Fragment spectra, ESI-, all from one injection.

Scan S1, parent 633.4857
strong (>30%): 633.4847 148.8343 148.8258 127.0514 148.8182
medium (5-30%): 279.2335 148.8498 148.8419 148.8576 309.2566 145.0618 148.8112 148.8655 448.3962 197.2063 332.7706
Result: Formula: undetermined. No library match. It comes off at 8.4 min. CE 30.

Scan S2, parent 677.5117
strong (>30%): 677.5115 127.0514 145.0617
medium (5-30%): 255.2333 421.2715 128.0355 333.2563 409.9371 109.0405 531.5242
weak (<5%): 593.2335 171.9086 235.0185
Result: Tentative composition C39H69N2O7-. Confidence 0.84. It comes off at 8.4 min. CE 30.

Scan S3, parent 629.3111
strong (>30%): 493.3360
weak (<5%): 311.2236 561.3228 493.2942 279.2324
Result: Ranked ion formulas (unconfirmed): C31H50O11P- 0.84. The first would be C31H51O11P as [M-H]-. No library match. It comes off at 8.5 min. CE 30.

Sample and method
Source: Helicoverpa armigera
Mass spectrometer: Thermo Fusion Tribrid Orbitrap
Study design: Helicoverpa armigera larvae were fed an artificial diet with or without a recombinant Capsicum annuum protease inhibitor (rCanPI-7). Whole larvae were sampled at early, mid and late response times for lipidomics to study metabolic and lipid adaptation to dietary protease inhibitor stress.
Material: whole larvae
Medium: artificial diet
Treatment: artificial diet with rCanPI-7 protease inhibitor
Time: mid response (12-24 h)
Method: negative mode
Title: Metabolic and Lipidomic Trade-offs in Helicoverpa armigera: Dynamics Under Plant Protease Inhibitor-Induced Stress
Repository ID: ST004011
